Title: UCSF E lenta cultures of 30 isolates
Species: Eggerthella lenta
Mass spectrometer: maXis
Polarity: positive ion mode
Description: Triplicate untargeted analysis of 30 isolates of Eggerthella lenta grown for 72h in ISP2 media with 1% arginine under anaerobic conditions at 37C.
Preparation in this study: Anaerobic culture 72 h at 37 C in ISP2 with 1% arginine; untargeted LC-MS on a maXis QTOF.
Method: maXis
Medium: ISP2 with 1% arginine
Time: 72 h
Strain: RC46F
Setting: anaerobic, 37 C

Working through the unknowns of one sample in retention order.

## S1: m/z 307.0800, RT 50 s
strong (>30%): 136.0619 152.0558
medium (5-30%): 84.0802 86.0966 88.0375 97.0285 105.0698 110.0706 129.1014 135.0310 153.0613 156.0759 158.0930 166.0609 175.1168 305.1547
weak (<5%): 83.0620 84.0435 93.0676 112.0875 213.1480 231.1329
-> Fragments with one fitting formula: 110.0706 C5H8N3+, 105.0698 C8H9+, 86.0966 C5H12N+, 84.0802 C5H10N+. Commonly read as 110.0706 (histidine immonium), 86.0966 (leucine or isoleucine immonium), though other structures fit. No formula scored well. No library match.

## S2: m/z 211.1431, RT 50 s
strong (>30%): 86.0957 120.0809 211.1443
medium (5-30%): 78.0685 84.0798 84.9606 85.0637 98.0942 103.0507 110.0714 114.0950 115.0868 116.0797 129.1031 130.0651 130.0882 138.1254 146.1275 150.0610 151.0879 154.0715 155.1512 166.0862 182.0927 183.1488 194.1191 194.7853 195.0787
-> Best ion formula, uncertain: C11H19N2O2+. This scan alone may not settle the call.

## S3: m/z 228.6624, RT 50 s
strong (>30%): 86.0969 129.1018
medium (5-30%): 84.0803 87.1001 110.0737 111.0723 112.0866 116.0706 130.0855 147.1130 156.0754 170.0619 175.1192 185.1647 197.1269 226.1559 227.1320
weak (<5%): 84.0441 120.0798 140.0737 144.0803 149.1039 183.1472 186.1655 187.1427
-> No formula scored well. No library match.

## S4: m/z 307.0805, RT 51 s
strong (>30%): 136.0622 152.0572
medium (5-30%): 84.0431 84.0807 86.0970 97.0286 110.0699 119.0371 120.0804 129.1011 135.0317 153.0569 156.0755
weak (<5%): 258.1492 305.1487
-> Fragments with one fitting formula: 120.0804 C8H10N+, 86.0970 C5H12N+, 84.0807 C5H10N+. Commonly read as 84.0807 (lysine or pipecolate immonium), though other structures fit. No formula scored well. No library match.

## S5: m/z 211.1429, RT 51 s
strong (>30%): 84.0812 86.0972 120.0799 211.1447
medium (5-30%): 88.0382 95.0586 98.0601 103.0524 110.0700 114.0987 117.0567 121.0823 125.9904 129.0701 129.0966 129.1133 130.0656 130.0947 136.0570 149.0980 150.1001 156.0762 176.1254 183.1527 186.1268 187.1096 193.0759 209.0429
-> Neutral losses: C3H9NO2 to 120.0799. Fragments with one fitting formula: 86.0972 C5H12N+, 84.0812 C5H10N+. Commonly read as 86.0972 (leucine or isoleucine immonium), 84.0812 (lysine or pipecolate immonium), though other structures fit. No formula scored well. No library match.

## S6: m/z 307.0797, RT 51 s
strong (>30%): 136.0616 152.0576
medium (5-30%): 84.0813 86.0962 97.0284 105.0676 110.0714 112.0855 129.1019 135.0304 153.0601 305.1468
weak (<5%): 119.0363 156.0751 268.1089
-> Fragments with one fitting formula: 86.0962 C5H12N+, 84.0813 C5H10N+. No formula scored well. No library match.

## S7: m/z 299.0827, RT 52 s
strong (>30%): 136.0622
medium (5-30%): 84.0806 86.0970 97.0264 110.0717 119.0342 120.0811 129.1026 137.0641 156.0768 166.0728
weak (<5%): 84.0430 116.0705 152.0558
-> Best ion formula, uncertain: C11H15N4O4S+. The call may need more than this one scan.

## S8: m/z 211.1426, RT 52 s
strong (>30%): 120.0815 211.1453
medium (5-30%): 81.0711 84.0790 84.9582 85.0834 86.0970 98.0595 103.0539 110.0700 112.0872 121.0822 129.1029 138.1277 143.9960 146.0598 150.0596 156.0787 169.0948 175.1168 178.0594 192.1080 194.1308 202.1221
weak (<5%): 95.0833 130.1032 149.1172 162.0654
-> Neutral losses: C3H6 to 169.0948. Fragments with one fitting formula: 149.1172 C7H17O3+, 138.1277 C9H16N+, 129.1029 C6H13N2O+, 86.0970 C5H12N+. Commonly read as 86.0970 (leucine or isoleucine immonium), though other structures fit. No formula scored well. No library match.

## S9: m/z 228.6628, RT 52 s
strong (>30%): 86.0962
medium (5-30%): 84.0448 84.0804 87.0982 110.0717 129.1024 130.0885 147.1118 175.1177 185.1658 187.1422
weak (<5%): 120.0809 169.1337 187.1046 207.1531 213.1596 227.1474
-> No formula scored well. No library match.

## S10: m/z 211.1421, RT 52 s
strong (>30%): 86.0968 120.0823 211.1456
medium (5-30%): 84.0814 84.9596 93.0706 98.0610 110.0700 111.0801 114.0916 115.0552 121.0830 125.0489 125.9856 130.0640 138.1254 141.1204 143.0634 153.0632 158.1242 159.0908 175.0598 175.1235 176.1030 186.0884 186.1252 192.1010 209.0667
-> Fragments with one fitting formula: 86.0968 C5H12N+, 84.0814 C5H10N+. Commonly read as 86.0968 (leucine or isoleucine immonium), 84.0814 (lysine or pipecolate immonium), though other structures fit. No formula scored well. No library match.

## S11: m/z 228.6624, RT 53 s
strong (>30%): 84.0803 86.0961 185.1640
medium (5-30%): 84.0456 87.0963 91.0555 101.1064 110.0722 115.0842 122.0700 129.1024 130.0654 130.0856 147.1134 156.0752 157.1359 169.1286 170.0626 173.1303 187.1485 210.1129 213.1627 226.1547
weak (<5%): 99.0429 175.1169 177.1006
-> No formula scored well. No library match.

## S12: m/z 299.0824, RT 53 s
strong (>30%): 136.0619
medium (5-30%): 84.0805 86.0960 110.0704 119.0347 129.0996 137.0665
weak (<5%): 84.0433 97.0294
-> Best ion formula, uncertain: C11H15N4O4S+. The call may need more than this one scan.

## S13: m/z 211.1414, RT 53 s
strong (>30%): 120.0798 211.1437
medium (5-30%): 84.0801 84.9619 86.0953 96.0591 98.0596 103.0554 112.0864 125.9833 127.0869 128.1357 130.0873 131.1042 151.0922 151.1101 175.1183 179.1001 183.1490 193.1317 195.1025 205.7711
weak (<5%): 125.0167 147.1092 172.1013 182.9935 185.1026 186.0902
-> Neutral losses: H2O to 193.1317. Fragments with one fitting formula: 130.0873 C6H12NO2+, 84.0801 C5H10N+. Commonly read as 84.0801 (lysine or pipecolate immonium), though other structures fit. No formula scored well. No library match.

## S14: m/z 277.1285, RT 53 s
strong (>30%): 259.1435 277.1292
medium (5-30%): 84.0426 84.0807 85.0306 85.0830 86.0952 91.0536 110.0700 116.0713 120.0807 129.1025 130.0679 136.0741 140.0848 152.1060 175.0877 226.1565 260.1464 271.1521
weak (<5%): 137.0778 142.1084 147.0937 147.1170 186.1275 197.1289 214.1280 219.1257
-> Best ion formula, uncertain: C11H18N4NaO3+. Another ion of the same compound would help confirm this.
Assigned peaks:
  84.0426 C2H7NNaO+
  84.0807 C5H10N+
  91.0536 C7H7+
  110.0700 C3H9N3Na+
  116.0713 C5H10NO2+
  120.0807 C8H10N+
  129.1025 C6H13N2O+
  136.0741 C6H11NNaO+
  152.1060 C7H12N4+•
  175.0877 C10H11N2O+
  197.1289 C10H17N2O2+ (CHN2NaO lost)
  219.1257 C11H15N4O+ (H3NaO2 lost)
  277.1292 C11H18N4NaO3+ (precursor)

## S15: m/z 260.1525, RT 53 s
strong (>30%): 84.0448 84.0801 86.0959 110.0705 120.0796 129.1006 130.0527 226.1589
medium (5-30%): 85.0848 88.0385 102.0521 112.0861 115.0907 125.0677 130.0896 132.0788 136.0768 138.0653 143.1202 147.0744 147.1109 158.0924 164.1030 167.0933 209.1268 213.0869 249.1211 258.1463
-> Tentatively 1,N6-Hydroxy-epoxyoctenal-adenine, CCCCCC(O)c1cnc2c3[nH]cnc3ncn12 or a related isomer (C13H17N5O, [M+H]+). The call may need more than this one scan.
Assigned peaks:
  84.0448 C4H6NO+
  84.0801 C5H10N+
  86.0959 C5H12N+
  110.0705 C5H8N3+
  130.0527 C8H6N2+•
  136.0768 C8H10NO+
  167.0933 C7H11N4O+ (C6H7N lost)
  209.1268 C9H15N5O+•
Chance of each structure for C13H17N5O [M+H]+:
  1,N6-Hydroxy-epoxyoctenal-adenine, CCCCCC(O)c1cnc2c3[nH]cnc3ncn12 0.38
  not listed 0.62
